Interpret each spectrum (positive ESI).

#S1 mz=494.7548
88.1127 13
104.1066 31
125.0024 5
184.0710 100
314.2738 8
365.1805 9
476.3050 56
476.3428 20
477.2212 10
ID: By mass alone: 104.1066 C5H14NO+, 88.1127 C5H14N+. No confident formula. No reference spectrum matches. RT = 1.5 min

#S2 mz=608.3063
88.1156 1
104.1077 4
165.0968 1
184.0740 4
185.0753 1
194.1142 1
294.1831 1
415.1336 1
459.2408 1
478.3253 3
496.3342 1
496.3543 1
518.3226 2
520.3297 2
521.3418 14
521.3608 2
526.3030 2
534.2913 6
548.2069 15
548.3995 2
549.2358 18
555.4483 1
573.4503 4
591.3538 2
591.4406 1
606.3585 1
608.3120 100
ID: Mass differences fit C3H9N to 549.2358. By mass alone: 104.1077 C5H14NO+. No confident formula. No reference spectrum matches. RT = 1.5 min

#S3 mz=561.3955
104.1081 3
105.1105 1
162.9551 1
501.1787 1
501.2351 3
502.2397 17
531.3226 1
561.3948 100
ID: Ion formula probably C28H58NaO9+. This ion alone may not settle the call. RT = 1.7 min

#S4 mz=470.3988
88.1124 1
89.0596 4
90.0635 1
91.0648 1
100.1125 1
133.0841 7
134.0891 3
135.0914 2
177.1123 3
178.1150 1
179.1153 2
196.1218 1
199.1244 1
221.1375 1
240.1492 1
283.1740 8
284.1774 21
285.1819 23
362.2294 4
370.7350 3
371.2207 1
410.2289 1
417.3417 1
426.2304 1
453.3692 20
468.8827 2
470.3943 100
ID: By mass alone: 135.0914 C8H11N2+, 89.0596 C4H9O2+. No confident formula. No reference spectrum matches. RT = 1.7 min

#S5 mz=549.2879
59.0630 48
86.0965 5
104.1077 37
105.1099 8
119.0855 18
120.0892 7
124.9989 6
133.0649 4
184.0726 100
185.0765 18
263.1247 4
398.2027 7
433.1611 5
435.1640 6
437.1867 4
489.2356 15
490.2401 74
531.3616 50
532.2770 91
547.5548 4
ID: By mass alone: 119.0855 C9H11+, 104.1077 C5H14NO+, 86.0965 C5H12N+. No confident formula. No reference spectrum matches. RT = 1.9 min

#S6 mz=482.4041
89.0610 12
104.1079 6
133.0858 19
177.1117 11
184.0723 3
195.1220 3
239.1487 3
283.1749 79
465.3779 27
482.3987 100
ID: Mass differences fit NH3 to 465.3779. By mass alone: 104.1079 C5H14NO+. No confident formula. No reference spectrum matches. RT = 1.9 min

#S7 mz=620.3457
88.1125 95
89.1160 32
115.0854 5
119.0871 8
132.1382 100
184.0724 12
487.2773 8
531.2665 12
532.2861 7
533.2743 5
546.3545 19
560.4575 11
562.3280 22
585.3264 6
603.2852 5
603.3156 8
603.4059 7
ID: By mass alone: 132.1382 C7H18NO+, 88.1125 C5H14N+. No confident formula. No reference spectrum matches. RT = 2.2 min

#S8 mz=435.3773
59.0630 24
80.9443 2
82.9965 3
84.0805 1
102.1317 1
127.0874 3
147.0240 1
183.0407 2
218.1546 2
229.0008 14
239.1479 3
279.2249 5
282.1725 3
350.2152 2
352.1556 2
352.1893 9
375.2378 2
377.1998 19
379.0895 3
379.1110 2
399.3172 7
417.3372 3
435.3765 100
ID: Ion formula C23H51N2O5+; adduct and structure open. This ion alone may not settle the call. RT = 2.2 min

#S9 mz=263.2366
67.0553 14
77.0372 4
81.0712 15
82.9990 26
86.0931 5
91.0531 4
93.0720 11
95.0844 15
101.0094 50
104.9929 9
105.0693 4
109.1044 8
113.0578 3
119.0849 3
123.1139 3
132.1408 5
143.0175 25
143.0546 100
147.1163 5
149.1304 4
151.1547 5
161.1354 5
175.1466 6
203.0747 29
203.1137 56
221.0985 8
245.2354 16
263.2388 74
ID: Ion formula probably C18H31O+. The call may need more than this one scan. Much of the strong signal is not assigned to this ion. RT = 2.2 min

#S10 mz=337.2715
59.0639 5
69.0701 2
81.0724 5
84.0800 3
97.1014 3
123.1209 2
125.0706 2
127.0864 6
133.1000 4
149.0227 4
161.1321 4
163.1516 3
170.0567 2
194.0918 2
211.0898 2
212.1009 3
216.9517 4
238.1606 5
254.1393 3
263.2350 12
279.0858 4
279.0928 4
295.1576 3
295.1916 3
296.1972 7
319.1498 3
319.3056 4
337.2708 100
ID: By mass alone: 161.1321 C12H17+, 97.1014 C7H13+, 84.0800 C5H10N+, 69.0701 C5H9+. No confident formula. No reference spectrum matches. RT = 2.2 min

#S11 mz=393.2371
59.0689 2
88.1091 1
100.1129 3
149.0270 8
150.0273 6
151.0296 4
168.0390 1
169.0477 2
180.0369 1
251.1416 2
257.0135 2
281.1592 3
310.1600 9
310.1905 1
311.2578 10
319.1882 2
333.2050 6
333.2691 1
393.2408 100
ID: Ion formula probably C21H38KO4+. This ion alone may not settle the call. RT = 2.2 min

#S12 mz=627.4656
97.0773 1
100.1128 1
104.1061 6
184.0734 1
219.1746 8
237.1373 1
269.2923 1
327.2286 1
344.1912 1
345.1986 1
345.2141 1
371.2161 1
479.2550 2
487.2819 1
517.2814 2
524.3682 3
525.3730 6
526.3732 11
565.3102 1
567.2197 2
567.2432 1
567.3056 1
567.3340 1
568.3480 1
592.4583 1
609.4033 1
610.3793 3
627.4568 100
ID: By mass alone: 104.1061 C5H14NO+, 100.1128 C6H14N+. No confident formula. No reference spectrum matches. RT = 2.5 min

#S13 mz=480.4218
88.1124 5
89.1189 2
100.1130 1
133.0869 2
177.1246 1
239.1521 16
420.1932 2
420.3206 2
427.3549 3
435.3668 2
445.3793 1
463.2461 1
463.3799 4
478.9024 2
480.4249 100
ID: Ion formula probably C26H58NO6+. A better scan would help confirm this. RT = 2.5 min

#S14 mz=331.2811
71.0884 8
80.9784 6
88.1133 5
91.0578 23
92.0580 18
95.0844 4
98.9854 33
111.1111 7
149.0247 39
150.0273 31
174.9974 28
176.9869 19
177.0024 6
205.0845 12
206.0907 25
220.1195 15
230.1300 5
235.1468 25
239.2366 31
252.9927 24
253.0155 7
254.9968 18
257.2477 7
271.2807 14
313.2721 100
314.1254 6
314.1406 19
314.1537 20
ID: A weak lead: MG 16:0, C19H38O4, [M+H]+. RT = 2.7 min

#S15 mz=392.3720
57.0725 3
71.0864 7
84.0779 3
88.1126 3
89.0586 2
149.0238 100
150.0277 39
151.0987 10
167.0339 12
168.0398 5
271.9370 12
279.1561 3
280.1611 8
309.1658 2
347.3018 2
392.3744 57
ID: Ion formula probably C22H50NO4+. The call may need more than this one scan. RT = 2.7 min

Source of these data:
Sample origin: Rattus norvegicus
Material: plasma
Treatment: 8 weeks exercise training
Strain: low responder to training (LRT)
Sex: Female
Time: 106 week of age
Method: RP LC-QTOF
Data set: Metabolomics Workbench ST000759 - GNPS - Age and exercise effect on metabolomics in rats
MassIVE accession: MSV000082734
